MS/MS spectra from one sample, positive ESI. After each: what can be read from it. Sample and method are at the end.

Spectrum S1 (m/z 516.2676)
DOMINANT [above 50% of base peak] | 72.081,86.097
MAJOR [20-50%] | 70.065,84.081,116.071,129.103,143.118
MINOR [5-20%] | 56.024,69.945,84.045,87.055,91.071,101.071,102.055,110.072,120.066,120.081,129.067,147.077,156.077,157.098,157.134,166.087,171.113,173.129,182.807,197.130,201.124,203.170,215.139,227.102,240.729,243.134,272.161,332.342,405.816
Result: By mass alone: 173.129 C8H17N2O2+, 171.113 C8H15N2O2+, 166.087 C9H12NO2+, 157.134 C8H17N2O+, 157.098 C7H13N2O2+, 156.077 C6H10N3O2+, 147.077 C5H11N2O3+, 143.118 C7H15N2O+, 129.103 C6H13N2O+, 120.081 C8H10N+, 120.066 C4H10NO3+, 116.071 C5H10NO2+, 110.072 C5H8N3+, 102.055 C4H8NO2+, 101.071 C4H9N2O+, 87.055 C3H7N2O+, 86.097 C5H12N+, 84.081 C5H10N+, 84.045 C4H6NO+, 72.081 C4H10N+, 70.065 C4H8N+. Often a marker: 110.072 (histidine immonium), 86.097 (leucine or isoleucine immonium), 84.081 (lysine or pipecolate immonium); isomers are possible. Formula: undetermined. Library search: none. RT 2.2 min.

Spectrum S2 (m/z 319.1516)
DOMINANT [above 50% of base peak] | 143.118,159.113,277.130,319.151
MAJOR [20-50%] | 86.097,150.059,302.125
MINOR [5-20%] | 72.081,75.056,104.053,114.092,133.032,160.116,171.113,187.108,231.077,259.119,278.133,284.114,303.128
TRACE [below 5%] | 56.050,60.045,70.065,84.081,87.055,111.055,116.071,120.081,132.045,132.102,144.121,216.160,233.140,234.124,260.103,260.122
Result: Ion formula probably C14H19N6O3+. This scan alone may not settle the call. RT 2.1 min.
Fragment ions: 319.151 C14H19N6O3+ (precursor); 302.125 C14H16N5O3+ (loss of NH3); 284.114 C14H14N5O2+ (loss of H2O + NH3); 277.130 C13H17N4O3+ (loss of CH2N2); 259.119 C13H15N4O2+ (loss of CH4N2O); 231.077 C12H11N2O3+ (loss of C2H8N4); 187.108 C8H15N2O3+ (loss of C6H4N4); 171.113 C8H15N2O2+ (loss of C6H4N4O); 159.113 C7H15N2O2+ (loss of C7H4N4O); 143.118 C7H15N2O+ (loss of C7H4N4O2); 114.092 C6H12NO+; 87.055 C3H7N2O+; 86.097 C5H12N+; 75.056 C2H7N2O+; 72.081 C4H10N+; 60.045 C2H6NO+; 56.050 C3H6N+

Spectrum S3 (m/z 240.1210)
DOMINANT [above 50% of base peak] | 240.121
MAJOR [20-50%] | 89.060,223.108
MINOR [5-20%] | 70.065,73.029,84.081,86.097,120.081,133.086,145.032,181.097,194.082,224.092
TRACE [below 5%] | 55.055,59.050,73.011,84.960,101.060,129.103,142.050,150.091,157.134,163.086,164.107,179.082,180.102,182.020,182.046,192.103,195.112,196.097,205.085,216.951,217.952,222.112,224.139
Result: Composition C10H19NNaO4+; not identified further. Another ion of the same compound would help confirm this. RT 2.0 min.

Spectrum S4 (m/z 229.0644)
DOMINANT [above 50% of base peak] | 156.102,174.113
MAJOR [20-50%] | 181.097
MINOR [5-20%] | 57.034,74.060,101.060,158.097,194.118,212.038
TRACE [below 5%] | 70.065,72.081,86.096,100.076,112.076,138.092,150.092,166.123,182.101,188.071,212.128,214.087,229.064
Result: Composition C9H13N2O3S+; not identified further. This scan alone may not settle the call. Much of the strong signal is not assigned to this ion. RT 2.2 min.

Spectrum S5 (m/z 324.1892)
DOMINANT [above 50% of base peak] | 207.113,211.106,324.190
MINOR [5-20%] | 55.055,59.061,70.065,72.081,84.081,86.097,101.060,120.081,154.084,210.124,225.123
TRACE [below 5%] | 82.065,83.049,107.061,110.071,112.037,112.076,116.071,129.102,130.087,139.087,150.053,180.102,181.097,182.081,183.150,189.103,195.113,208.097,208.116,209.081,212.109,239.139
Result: Likely formula C14H27N3O4 ([M+Na]+, ion C14H27N3NaO4+). RT 2.2 min.
Fragment ions: 324.190 C14H27N3NaO4+ (precursor); 239.139 C12H19N2O3+ (loss of C2H8NNaO); 225.123 C11H17N2O3+ (loss of C3H10NNaO); 211.106 C8H16N2NaO3+ (loss of C6H11NO); 210.124 C10H16N3O2+ (loss of C4H11NaO2); 208.097 C11H14NO3+ (loss of C3H13N2NaO); 207.113 C11H15N2O2+ (loss of C3H12NNaO2); 189.103 C11H13N2O+ (loss of C3H14NNaO3); 154.084 C6H13NNaO2+ (loss of C8H14N2O2); 150.053 C6H9NNaO2+ (loss of C8H18N2O2); 130.087 C6H12NO2+ (loss of C8H15N2NaO2); 129.102 C6H13N2O+ (loss of C8H14NNaO3); 120.081 C8H10N+; 116.071 C5H10NO2+; 112.076 C6H10NO+; 112.037 C3H7NNaO2+; 107.061 C6H7N2+; 101.060 C5H9O2+; 86.097 C5H12N+; 84.081 C5H10N+; 83.049 C5H7O+; 82.065 C5H8N+; 72.081 C4H10N+; 70.065 C4H8N+; 59.061 C2H7N2+; 55.055 C4H7+

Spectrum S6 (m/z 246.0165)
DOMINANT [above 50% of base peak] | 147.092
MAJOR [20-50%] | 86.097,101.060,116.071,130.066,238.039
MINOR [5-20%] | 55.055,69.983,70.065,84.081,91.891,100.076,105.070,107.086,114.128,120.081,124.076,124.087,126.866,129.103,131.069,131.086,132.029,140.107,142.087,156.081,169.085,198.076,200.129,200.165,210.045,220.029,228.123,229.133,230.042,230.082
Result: By mass alone: 70.065 C4H8N+, 55.055 C4H7+. Formula: undetermined. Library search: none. RT 2.0 min.

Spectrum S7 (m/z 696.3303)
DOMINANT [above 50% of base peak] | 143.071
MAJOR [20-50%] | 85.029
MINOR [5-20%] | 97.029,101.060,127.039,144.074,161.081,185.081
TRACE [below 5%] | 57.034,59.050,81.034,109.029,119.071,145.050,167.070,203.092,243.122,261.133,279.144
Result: Ion formula probably C27H54NO19+. RT 2.0 min.
Fragment ions: 243.122 C12H19O5+; 185.081 C9H13O4+; 161.081 C7H13O4+; 143.071 C7H11O3+; 127.039 C6H7O3+; 101.060 C5H9O2+; 97.029 C5H5O2+; 85.029 C4H5O2+

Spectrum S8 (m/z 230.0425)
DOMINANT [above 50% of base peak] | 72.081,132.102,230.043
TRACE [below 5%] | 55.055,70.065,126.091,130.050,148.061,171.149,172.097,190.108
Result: Composition C10H9NNaO4+; not identified further. Another ion of the same compound would help confirm this. Much of the strong signal is not assigned to this ion. RT 2.0 min.

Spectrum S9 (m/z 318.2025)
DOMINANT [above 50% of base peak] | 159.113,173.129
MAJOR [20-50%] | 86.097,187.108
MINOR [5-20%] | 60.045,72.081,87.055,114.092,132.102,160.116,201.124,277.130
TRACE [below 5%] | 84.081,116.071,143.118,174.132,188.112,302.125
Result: [M+H]+ of C14H27N3O5; a weak lead is Ser-Val-Leu, CC(C)CC(NC(=O)C(NC(=O)C(N)CO)C(C)C)C(=O)O or something close to it. Likely class: Carboxylic acids and derivatives. RT 2.1 min.
Fragment ions: 201.124 C9H17N2O3+ (loss of C5H11NO2); 187.108 C8H15N2O3+ (loss of C6H13NO2); 173.129 C8H17N2O2+ (loss of C6H11NO3); 159.113 C7H15N2O2+ (loss of C7H13NO3); 132.102 C6H14NO2+ (loss of C8H14N2O3); 114.092 C6H12NO+; 87.055 C3H7N2O+; 86.097 C5H12N+; 72.081 C4H10N+; 60.045 C2H6NO+
Structure candidates for C14H27N3O5 [M+H]+, most likely first: Ser-Val-Ile, CCC(C)C(NC(=O)C(NC(=O)C(N)CO)C(C)C)C(=O)O: 0.20; Ser-Val-Leu, CC(C)CC(NC(=O)C(NC(=O)C(N)CO)C(C)C)C(=O)O: 0.15; Ser-Leu-Val, CC(C)CC(NC(=O)C(N)CO)C(=O)NC(C(=O)O)C(C)C: 0.07; something else: 0.58

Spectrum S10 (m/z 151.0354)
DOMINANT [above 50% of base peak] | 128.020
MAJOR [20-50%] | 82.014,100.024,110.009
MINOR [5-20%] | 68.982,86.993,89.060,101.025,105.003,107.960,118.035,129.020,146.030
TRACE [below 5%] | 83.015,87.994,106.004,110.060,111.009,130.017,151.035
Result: Probably not a sample metabolite as such: magnesium adduct ion, MgC5H7N2O2+. RT 2.2 min.

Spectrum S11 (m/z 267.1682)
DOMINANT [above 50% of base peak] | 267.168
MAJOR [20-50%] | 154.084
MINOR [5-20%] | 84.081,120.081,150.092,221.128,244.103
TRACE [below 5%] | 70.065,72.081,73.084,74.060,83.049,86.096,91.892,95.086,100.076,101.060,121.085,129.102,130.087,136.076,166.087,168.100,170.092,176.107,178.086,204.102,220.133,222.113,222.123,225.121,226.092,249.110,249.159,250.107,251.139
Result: Ion formula probably C12H24N2NaO3+. Likely class: Carboxylic acids and derivatives. RT 2.1 min.
Fragment ions: 267.168 C12H24N2NaO3+ (precursor); 225.121 C9H18N2NaO3+ (loss of C3H6); 176.107 C11H14NO+ (loss of CH10NNaO2); 168.100 C7H15NNaO2+ (loss of C5H9NO); 166.087 C9H12NO2+ (loss of C3H12NNaO); 154.084 C6H13NNaO2+ (loss of C6H11NO); 150.092 C9H12NO+ (loss of C3H12NNaO2); 136.076 C8H10NO+ (loss of C4H14NNaO2); 130.087 C6H12NO2+ (loss of C6H12NNaO); 129.102 C6H13N2O+ (loss of C6H11NaO2); 120.081 C8H10N+ (loss of C4H14NNaO3); 101.060 C5H9O2+ (loss of C7H15N2NaO); 100.076 C5H10NO+ (loss of C7H14NNaO2); 95.086 C7H11+ (loss of C5H13N2NaO3); 86.096 C5H12N+ (loss of C7H12NNaO3); 84.081 C5H10N+ (loss of C7H14NNaO3); 83.049 C5H7O+ (loss of C7H17N2NaO2); 74.060 C3H8NO+ (loss of C9H16NNaO2); 72.081 C4H10N+ (loss of C8H14NNaO3); 70.065 C4H8N+ (loss of C8H16NNaO3)
Structure candidates for C12H24N2O3 [M+Na]+, most likely first: Leucylleucine, CC(C)CC(N)C(=O)NC(CC(C)C)C(=O)O: 0.35; H-Leu-Ile-OH, CCC(C)C(NC(=O)C(N)CC(C)C)C(=O)O: 0.05; something else: 0.60

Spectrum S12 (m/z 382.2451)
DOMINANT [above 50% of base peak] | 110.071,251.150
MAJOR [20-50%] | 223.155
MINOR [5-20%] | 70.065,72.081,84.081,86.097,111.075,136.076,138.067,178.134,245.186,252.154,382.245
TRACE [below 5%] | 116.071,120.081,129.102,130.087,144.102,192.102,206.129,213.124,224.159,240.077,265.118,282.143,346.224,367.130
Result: [M+H]+ of C18H31N5O4; a weak lead is CCC(C)C(NC(=O)C(NC(=O)C(N)Cc1cnc[nH]1)C(C)CC)C(=O)O or something close to it. Likely class: Polypeptides. RT 2.1 min.
Fragment ions: 382.245 C18H32N5O4+ (precursor); 346.224 C18H28N5O2+ (loss of 2 H2O); 251.150 C12H19N4O2+ (loss of C6H13NO2); 245.186 C12H25N2O3+ (loss of C6H7N3O); 223.155 C11H19N4O+ (loss of C7H13NO3); 206.129 C11H16N3O+ (loss of C7H16N2O3); 178.134 C10H16N3+; 138.067 C6H8N3O+; 136.076 C8H10NO+; 110.071 C5H8N3+; 86.097 C5H12N+; 84.081 C5H10N+; 72.081 C4H10N+; 70.065 C4H8N+
Structure candidates for C18H31N5O4 [M+H]+, most likely first: CC(C)CC(NC(=O)C(CC(C)C)NC(=O)C(N)Cc1cnc[nH]1)C(=O)O: 0.16; CCC(C)C(NC(=O)C(CC(C)C)NC(=O)C(N)Cc1cnc[nH]1)C(=O)O: 0.08; CCC(C)C(NC(=O)C(NC(=O)C(N)Cc1cnc[nH]1)C(C)CC)C(=O)O: 0.08; CCC(C)C(NC(=O)C(N)Cc1cnc[nH]1)C(=O)NC(CC(C)C)C(=O)O: 0.06; something else: 0.62

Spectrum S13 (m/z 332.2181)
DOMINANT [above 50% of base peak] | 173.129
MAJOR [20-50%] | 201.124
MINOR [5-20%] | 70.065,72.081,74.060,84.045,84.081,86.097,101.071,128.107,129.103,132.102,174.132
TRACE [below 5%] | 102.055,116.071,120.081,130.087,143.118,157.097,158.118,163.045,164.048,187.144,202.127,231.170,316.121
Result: Likely formula C15H29N3O5 ([M+H]+, ion C15H30N3O5+). RT 2.1 min.
Fragment ions: 201.124 C9H17N2O3+ (loss of C6H13NO2); 173.129 C8H17N2O2+ (loss of C7H13NO3); 132.102 C6H14NO2+; 129.103 C6H13N2O+; 128.107 C7H14NO+; 101.071 C4H9N2O+; 86.097 C5H12N+; 84.081 C5H10N+; 84.045 C4H6NO+; 74.060 C3H8NO+; 72.081 C4H10N+; 70.065 C4H8N+
Structure candidates for C15H29N3O5 [M+H]+, most likely first: Thr-Val-Leu, CC(C)CC(NC(=O)C(NC(=O)C(N)C(C)O)C(C)C)C(=O)O: 0.20; Thr-Val-Ile, CCC(C)C(NC(=O)C(NC(=O)C(N)C(C)O)C(C)C)C(=O)O: 0.14; something else: 0.66

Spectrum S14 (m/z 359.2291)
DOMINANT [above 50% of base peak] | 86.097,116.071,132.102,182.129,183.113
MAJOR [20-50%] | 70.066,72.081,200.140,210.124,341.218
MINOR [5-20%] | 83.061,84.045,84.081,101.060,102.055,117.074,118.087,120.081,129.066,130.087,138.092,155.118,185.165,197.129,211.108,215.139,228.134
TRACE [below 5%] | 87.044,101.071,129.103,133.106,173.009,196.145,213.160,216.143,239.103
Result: [M+H]+ of C16H30N4O5; a weak lead is Gln-Val-Leu, CC(C)CC(NC(=O)C(NC(=O)C(N)CCC(N)=O)C(C)C)C(=O)O or something close to it. RT 2.1 min.
Fragment ions: 341.218 C16H29N4O4+ (loss of H2O); 228.134 C10H18N3O3+ (loss of C6H13NO2); 215.139 C10H19N2O3+ (loss of C6H12N2O2); 213.160 C11H21N2O2+ (loss of C5H10N2O3); 211.108 C10H15N2O3+ (loss of C6H16N2O2); 210.124 C10H16N3O2+ (loss of C6H15NO3); 200.140 C9H18N3O2+ (loss of C7H13NO3); 197.129 C10H17N2O2+ (loss of C6H14N2O3); 196.145 C10H18N3O+ (loss of C6H13NO4); 185.165 C10H21N2O+ (loss of C6H10N2O4); 183.113 C9H15N2O2+ (loss of C7H16N2O3); 182.129 C9H16N3O+ (loss of C7H15NO4); 155.118 C8H15N2O+; 138.092 C8H12NO+; 132.102 C6H14NO2+; 130.087 C6H12NO2+; 129.103 C6H13N2O+; 129.066 C5H9N2O2+; 120.081 C8H10N+; 118.087 C5H12NO2+; 116.071 C5H10NO2+; 102.055 C4H8NO2+; 101.071 C4H9N2O+; 101.060 C5H9O2+; 87.044 C4H7O2+; 86.097 C5H12N+; 84.081 C5H10N+; 84.045 C4H6NO+; 83.061 C4H7N2+; 72.081 C4H10N+; 70.066 C4H8N+
Structure candidates for C16H30N4O5 [M+H]+, most likely first: Gln-Val-Leu, CC(C)CC(NC(=O)C(NC(=O)C(N)CCC(N)=O)C(C)C)C(=O)O: 0.33; Gln-Val-Ile, CCC(C)C(NC(=O)C(NC(=O)C(N)CCC(N)=O)C(C)C)C(=O)O: 0.12; something else: 0.55

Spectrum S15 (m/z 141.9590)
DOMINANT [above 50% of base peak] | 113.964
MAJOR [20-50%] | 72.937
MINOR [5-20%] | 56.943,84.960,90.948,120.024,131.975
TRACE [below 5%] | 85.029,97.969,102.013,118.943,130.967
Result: Reads as inorganic or metal-containing ion. RT 2.1 min.

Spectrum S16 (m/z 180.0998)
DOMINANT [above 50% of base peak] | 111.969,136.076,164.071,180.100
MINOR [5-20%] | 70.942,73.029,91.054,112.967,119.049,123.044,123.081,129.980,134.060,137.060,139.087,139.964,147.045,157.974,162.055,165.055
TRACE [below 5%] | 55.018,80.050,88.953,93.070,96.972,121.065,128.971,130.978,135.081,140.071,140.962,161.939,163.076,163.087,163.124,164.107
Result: Composition C8H15NNaO2+; not identified further. Another ion of the same compound would help confirm this. Much of the strong signal is not assigned to this ion. RT 2.1 min.

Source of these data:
Source: Homo sapiens
Acquired on: Q Exactive
Study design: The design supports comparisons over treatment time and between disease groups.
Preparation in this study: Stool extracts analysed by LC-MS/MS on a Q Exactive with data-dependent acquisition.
Clinical group: ulcerative colitis
Time: week 14
Material: feces
Data set: Untargeted Metabolomics Samples UCSD
